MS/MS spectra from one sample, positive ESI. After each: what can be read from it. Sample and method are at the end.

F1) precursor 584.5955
[284.2941,8%] [C18H38NO+]
[296.3306,51%] [C20H42N+]
[299.3179,14%]
[380.4244,7%] [C26H54N+]
[394.4402,9%] [C27H56N+]
[408.4556,11%] [C28H58N+]
[426.4299,20%] [C27H56NO2+]
[440.4456,28%] [C28H58NO2+]
[454.4611,26%] [C29H60NO2+]
[468.4765,20%] [C30H62NO2+]
[482.4919,19%] [C31H64NO2+]
[496.5077,17%] [C32H66NO2+]
[510.5234,19%] [C33H68NO2+]
[524.5387,19%] [C34H70NO2+]
[538.5542,18%] [C35H72NO2+]
[550.5912,5%]
[566.5862,25%] [C37H76NO2+]
[584.5966,100%] [precursor]
Interpretation: Ion formula probably C37H78NO3+. RT = 58.9 min

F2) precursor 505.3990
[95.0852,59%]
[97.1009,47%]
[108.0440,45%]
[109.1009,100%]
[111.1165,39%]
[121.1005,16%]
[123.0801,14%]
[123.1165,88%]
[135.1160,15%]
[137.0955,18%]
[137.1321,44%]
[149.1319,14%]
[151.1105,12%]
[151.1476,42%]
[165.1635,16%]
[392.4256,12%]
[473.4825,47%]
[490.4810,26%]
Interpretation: Fragments with one fitting formula: 165.1635 C12H21+, 151.1476 C11H19+, 149.1319 C11H17+, 137.1321 C10H17+, 123.1165 C9H15+, 111.1165 C8H15+, 109.1009 C8H13+, 97.1009 C7H13+, 95.0852 C7H11+. Ranked ion formulas (unconfirmed): C30H53N2O4+ 0.24. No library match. RT = 59.3 min

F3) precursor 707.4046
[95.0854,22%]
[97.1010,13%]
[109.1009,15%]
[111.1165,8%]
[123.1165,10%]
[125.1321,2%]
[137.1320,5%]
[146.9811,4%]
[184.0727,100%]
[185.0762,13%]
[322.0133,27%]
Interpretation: Fragments with one fitting formula: 123.1165 C9H15+, 111.1165 C8H15+, 109.1009 C8H13+, 97.1010 C7H13+, 95.0854 C7H11+. No formula scored well. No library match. RT = 59.3 min

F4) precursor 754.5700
[91.0541,16%] [C7H7+]
[93.0697,14%] [C7H9+]
[95.0854,15%] [C7H11+]
[105.0696,13%] [C8H9+]
[119.0853,23%] [C9H11+]
[121.1008,16%] [C9H13+]
[129.0543,19%] [C6H9O3+]
[133.1008,14%] [C10H13+]
[203.1788,23%] [C15H23+]
[204.1822,17%]
[294.3146,18%] [C20H40N+]
[295.3178,21%]
[361.2728,53%] [C23H37O3+]
[362.2762,100%]
[363.2792,61%]
[392.2913,23%]
[393.2949,39%]
[394.2976,21%]
Interpretation: Ion formula probably C43H81NO7P+. A better scan would help confirm this. RT = 59.4 min

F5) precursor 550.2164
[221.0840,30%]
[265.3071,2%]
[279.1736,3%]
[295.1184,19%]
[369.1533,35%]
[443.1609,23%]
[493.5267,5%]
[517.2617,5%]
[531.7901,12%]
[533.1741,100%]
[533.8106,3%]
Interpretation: Reads as siloxane background ion. A better scan would help confirm this. RT = 59.4 min

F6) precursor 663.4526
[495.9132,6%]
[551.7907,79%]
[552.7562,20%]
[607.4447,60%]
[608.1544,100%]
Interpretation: Ion formula C42H64O4P+; adduct and structure open. A better scan would help confirm this. Some main peaks are unassigned, so the spectrum may be mixed. RT = 59.5 min

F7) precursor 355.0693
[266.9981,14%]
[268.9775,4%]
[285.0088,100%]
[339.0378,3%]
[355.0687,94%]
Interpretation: Reads as siloxane background ion. RT = 59.5 min

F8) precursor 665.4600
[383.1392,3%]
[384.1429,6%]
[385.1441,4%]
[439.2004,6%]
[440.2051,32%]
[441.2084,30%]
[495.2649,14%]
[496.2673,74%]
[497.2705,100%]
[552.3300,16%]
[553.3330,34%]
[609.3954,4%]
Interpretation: Ion formula probably C42H64O4P+. The selected precursor is its M+2 isotope peak. RT = 59.5 min

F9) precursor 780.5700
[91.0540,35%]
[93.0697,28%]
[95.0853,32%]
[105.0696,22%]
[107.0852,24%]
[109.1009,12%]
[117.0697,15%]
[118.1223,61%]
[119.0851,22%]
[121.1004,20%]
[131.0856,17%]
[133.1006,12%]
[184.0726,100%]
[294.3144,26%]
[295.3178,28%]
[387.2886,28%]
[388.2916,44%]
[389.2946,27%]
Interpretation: Fragments with one fitting formula: 133.1006 C10H13+, 131.0856 C10H11+, 119.0851 C9H11+, 118.1223 C6H16NO+, 117.0697 C9H9+, 109.1009 C8H13+, 107.0852 C8H11+, 105.0696 C8H9+, 95.0853 C7H11+, 93.0697 C7H9+, 91.0540 C7H7+. Commonly read as 91.0540 (benzyl or tropylium), though other structures fit. No formula scored well. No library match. RT = 59.6 min

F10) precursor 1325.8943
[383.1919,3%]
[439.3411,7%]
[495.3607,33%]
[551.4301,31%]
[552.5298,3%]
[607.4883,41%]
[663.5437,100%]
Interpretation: Ion formula probably C84H127O8P2+. Another ion of the same compound would help confirm this. Some main peaks are unassigned, so the spectrum may be mixed. RT = 59.7 min

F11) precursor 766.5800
[93.0696,5%] [C7H9+]
[95.0855,5%] [C7H11+]
[102.1274,9%] [C6H16N+]
[109.1009,4%]
[120.9659,4%]
[124.9992,6%] [C2H6O4P+]
[146.9818,8%]
[164.0074,4%]
[184.0727,100%] [C5H15NO4P+]
[185.0760,13%]
[186.0770,15%]
[264.2677,7%] [C18H34N+]
[265.2709,3%]
[280.3006,5%] [C19H38N+]
[327.0668,3%]
[384.1382,3%]
[389.3029,8%] [C25H41O3+]
[551.3043,3%]
Interpretation: Ion formula probably C44H81NO7P+. RT = 59.7 min

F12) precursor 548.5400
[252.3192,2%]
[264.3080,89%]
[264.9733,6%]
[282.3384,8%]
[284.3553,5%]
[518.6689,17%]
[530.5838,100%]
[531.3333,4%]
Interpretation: Ion formula C36H70NO2+; adduct and structure open. A better scan would help confirm this. Some main peaks are unassigned, so the spectrum may be mixed. RT = 59.8 min

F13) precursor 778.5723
[294.3289,2%]
[387.3570,40%]
[392.3147,100%] [C24H42NO3+]
[392.9738,5%]
[637.6591,6%]
[760.6698,16%]
Interpretation: Ion formula C45H81NO7P+; adduct and structure open. A better scan would help confirm this. RT = 59.8 min

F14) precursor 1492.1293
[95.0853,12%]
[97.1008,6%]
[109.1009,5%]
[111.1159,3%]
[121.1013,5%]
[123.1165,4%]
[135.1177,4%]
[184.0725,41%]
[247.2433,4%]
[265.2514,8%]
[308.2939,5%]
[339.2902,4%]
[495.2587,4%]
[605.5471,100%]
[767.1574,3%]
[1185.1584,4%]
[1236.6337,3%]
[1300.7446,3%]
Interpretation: Fragments with one fitting formula: 121.1013 C9H13+, 109.1009 C8H13+, 97.1008 C7H13+, 95.0853 C7H11+. No formula scored well. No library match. RT = 60.0 min

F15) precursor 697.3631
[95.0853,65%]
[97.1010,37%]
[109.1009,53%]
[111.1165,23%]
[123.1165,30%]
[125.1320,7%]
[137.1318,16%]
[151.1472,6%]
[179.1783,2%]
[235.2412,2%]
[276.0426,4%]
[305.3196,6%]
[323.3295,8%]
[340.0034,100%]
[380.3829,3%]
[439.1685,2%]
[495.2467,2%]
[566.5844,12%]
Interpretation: Fragments with one fitting formula: 125.1320 C9H17+, 123.1165 C9H15+, 111.1165 C8H15+, 109.1009 C8H13+, 97.1010 C7H13+, 95.0853 C7H11+. No formula scored well. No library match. RT = 60.1 min

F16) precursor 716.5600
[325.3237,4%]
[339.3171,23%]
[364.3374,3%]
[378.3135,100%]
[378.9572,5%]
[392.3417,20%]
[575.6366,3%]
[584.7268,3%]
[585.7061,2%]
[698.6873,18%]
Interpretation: Ion C40H79NO7P+, likely [M+H]+ of C40H78NO7P; structure open. A better scan would help confirm this. RT = 60.5 min

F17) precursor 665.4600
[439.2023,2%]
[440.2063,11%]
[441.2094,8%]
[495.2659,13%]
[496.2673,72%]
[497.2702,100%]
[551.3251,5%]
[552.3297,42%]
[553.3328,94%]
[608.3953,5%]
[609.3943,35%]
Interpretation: Ion formula probably C42H64O4P+. The selected precursor is its M+2 isotope peak. RT = 60.5 min

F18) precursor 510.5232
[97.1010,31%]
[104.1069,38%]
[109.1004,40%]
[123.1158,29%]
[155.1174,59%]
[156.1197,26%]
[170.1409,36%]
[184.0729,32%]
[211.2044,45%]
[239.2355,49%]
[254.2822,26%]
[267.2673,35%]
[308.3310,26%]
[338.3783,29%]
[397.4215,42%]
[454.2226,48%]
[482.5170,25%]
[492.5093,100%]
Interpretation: Fragments with one fitting formula: 104.1069 C5H14NO+, 97.1010 C7H13+. Commonly read as 104.1069 (choline), though other structures fit. No formula scored well. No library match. RT = 60.7 min

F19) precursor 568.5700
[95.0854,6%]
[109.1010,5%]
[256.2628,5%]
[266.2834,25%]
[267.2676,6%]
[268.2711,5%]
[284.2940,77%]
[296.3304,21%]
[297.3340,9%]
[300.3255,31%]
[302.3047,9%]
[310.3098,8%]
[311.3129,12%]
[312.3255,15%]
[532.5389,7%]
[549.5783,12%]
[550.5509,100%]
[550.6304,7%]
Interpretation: Reads as inorganic or metal-containing ion. A better scan would help confirm this. RT = 60.8 min

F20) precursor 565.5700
[267.2679,3%]
[281.2946,21%] [C18H37N2+]
[282.2785,97%] [C18H36NO+]
[299.3050,33%] [C18H39N2O+]
[309.3256,22%] [C20H41N2+]
[310.3097,100%] [C20H40NO+]
[327.3363,32%] [C20H43N2O+]
Interpretation: [M+H]+ of C36H72N2O2; a weak lead is N-[2-(hexadecanoylamino)ethyl]octadecanamide, CCCCCCCCCCCCCCCCCC(=O)NCCNC(=O)CCCCCCCCCCCCCCC or something close to it. Likely class: Fatty Acyls. RT = 60.9 min.
Ranked candidates for C36H72N2O2 [M+H]+: N-[2-(hexadecanoylamino)ethyl]octadecanamide, CCCCCCCCCCCCCCCCCC(=O)NCCNC(=O)CCCCCCCCCCCCCCC 0.43; something else 0.57

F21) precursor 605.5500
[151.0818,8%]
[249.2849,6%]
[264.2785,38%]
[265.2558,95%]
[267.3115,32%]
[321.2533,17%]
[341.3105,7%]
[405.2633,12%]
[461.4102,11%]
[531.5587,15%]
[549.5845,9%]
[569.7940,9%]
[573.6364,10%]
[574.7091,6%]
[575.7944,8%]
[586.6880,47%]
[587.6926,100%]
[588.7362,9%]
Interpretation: Ion formula probably C39H73O4+. RT = 60.9 min

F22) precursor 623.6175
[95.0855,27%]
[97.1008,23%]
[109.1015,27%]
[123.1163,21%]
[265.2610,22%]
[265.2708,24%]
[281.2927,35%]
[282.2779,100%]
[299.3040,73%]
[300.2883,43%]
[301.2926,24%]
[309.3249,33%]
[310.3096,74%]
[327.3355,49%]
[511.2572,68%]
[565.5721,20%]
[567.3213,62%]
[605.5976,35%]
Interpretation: Reads as inorganic or metal-containing ion. A better scan would help confirm this. RT = 60.9 min

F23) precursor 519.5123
[95.0854,74%] [C7H11+]
[97.1010,54%] [C7H13+]
[109.1010,100%] [C8H13+]
[111.1166,44%] [C8H15+]
[113.0595,23%] [C6H9O2+]
[123.1166,92%] [C9H15+]
[125.1321,16%] [C9H17+]
[137.0957,19%] [C9H13O+]
[137.1321,89%] [C10H17+]
[141.0907,18%] [C8H13O2+]
[151.1477,40%] [C11H19+]
[163.1475,16%] [C12H19+]
[165.1270,20%] [C11H17O+]
[165.1632,29%] [C12H21+]
[179.1789,27%] [C13H23+]
[183.1374,37%] [C11H19O2+]
[207.1737,17%] [C14H23O+]
[501.5013,20%] [C35H65O+]
Interpretation: Ion C35H67O2+, likely [M+H]+ of C35H66O2; structure open. RT = 61.1 min.
Ranked candidates for C35H66O2 [M+H]+: CCCCCCCCCCCCCCCCCCCCCCCCCCCCCCC1=CC(C)OC1=O (in silico) 0.12; something else 0.88

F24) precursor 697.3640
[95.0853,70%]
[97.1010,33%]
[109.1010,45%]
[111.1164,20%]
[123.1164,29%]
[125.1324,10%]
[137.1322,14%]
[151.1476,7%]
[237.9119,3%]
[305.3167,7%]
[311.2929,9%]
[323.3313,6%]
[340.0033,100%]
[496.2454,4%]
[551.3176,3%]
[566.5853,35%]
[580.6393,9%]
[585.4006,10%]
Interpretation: Fragments with one fitting formula: 151.1476 C11H19+, 137.1322 C10H17+, 125.1324 C9H17+, 123.1164 C9H15+, 111.1164 C8H15+, 109.1010 C8H13+, 97.1010 C7H13+, 95.0853 C7H11+. No formula scored well. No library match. RT = 61.2 min

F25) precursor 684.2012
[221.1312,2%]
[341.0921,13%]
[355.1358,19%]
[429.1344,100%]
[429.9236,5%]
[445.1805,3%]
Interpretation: Reads as siloxane background ion. A better scan would help confirm this. RT = 61.5 min

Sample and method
Organism: Homo sapiens
Acquired on: LTQ Orbitrap Velos
Material: primary lung fibroblasts
Time: 0 h
Treatment: icMERS-CoV infection
Method: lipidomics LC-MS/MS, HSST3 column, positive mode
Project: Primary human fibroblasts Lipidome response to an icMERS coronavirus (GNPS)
